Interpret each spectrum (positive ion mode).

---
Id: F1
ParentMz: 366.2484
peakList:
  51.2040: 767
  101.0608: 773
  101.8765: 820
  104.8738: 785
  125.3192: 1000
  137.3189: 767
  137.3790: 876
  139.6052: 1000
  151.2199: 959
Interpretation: Best ion formula, uncertain: C17H36NO7+. This ion alone may not settle the call. Much of the strong signal is not assigned to this ion. It comes off at 1597 s. Energy setting: 30.

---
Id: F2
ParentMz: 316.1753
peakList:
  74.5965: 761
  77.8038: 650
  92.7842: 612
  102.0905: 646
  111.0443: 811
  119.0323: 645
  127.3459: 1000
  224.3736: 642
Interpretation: Best ion formula, uncertain: C15H26NO6+. A better scan would help confirm this. Much of the strong signal is not assigned to this ion. The spectrum may be mixed. It comes off at 1597 s. Energy setting: 30.

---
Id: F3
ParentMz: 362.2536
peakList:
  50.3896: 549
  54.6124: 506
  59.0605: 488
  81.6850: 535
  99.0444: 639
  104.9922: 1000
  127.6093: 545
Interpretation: Best ion formula, uncertain: C18H36NO6+. A better scan would help confirm this. Much of the strong signal is not assigned to this ion. The spectrum may be mixed. It comes off at 1597 s. Energy setting: 30.

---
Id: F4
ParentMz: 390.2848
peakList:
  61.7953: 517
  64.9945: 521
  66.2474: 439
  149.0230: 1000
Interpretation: Best ion formula, uncertain: C20H40NO6+. This ion alone may not settle the call. Much of the strong signal is not assigned to this ion. The spectrum may be mixed. It comes off at 1597 s. Energy setting: 30.

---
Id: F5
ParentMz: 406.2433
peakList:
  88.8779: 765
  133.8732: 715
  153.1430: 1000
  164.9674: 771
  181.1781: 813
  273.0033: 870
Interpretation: Best ion formula, uncertain: C19H36NO8+. A better scan would help confirm this. Much of the strong signal is not assigned to this ion. It comes off at 1598 s. Energy setting: 30.

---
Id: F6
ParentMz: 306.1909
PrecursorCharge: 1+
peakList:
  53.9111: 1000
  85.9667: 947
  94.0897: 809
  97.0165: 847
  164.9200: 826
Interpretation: Best ion formula, uncertain: C14H28NO6+. A better scan would help confirm this. Much of the strong signal is not assigned to this ion. It comes off at 1598 s. Energy setting: 30.

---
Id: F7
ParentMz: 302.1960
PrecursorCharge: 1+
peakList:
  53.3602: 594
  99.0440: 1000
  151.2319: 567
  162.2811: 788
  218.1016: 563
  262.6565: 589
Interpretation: The ion is C15H28NO5+. A better scan would help confirm this. Much of the strong signal is not assigned to this ion. It comes off at 1598 s. Energy setting: 30.

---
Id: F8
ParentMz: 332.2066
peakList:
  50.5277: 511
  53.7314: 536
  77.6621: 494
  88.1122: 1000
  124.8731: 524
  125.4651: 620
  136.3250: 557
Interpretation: Best ion formula, uncertain: C16H30NO6+. A better scan would help confirm this. Much of the strong signal is not assigned to this ion. It comes off at 1598 s. Energy setting: 30.

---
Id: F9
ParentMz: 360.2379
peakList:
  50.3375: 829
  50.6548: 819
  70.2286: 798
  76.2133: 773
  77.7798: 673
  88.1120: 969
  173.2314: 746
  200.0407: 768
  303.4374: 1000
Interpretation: Best ion formula, uncertain: C18H34NO6+. A better scan would help confirm this. Much of the strong signal is not assigned to this ion. It comes off at 1598 s. Energy setting: 30.

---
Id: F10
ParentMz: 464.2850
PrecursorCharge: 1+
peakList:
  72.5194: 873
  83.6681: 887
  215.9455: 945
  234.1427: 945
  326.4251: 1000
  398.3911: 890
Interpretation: Best ion formula, uncertain: C22H42NO9+. A better scan would help confirm this. Much of the strong signal is not assigned to this ion. It comes off at 1598 s. Energy setting: 30.

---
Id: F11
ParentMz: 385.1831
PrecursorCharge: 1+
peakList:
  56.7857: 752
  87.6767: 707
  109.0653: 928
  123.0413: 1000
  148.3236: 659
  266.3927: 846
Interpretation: The ion is C17H30NaO8+. This ion alone may not settle the call. It comes off at 1598 s. Energy setting: 30.

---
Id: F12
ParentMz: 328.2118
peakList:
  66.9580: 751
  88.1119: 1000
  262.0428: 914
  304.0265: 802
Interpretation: Best ion formula, uncertain: C17H30NO5+. A better scan would help confirm this. Much of the strong signal is not assigned to this ion. The spectrum may be mixed. It comes off at 1598 s. Energy setting: 30.

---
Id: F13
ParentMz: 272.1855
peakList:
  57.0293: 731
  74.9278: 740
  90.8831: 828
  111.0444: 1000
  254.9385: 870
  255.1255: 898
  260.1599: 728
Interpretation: Best ion formula, uncertain: C14H26NO4+. Much of the strong signal is not assigned to this ion. The spectrum may be mixed. It comes off at 1599 s. Energy setting: 30.

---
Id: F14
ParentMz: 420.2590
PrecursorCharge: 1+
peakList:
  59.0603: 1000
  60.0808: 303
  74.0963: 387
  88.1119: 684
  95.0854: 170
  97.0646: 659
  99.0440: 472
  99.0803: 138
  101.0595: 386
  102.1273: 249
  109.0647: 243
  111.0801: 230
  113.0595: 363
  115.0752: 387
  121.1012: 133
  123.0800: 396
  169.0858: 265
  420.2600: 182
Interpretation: Best ion formula, uncertain: C20H38NO8+. It comes off at 1599 s. Energy setting: 30.
Assigned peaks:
95.0854 C7H11+
97.0646 C6H9O+
99.0440 C5H7O2+
99.0803 C6H11O+
101.0595 C5H9O2+
109.0647 C7H9O+
111.0801 C7H11O+
113.0595 C6H9O2+
115.0752 C6H11O2+
121.1012 C9H13+
123.0800 C8H11O+
169.0858 C9H13O3+
420.2600 C20H38NO8+ precursor

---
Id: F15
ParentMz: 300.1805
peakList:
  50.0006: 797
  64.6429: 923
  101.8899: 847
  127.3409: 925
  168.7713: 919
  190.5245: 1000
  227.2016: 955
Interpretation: The ion is C15H26NO5+. A better scan would help confirm this. Much of the strong signal is not assigned to this ion. It comes off at 1599 s. Energy setting: 30.

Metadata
Source: Caenorhabditis elegans
Acquired on: Thermo Orbitrap ID-X Tribrid
Sample metadata: material: whole worms (day 1 adults); method: positive mode lipidomics, C18; genotype: wild type; medium: NGM plates with OP50, 51 mM NaCl; time: day 1 adult; chromatography: Reversed phase; Thermo Accucore Vanquish C18+ UHPLC (100 x 2.1mm, 1.5um)
Data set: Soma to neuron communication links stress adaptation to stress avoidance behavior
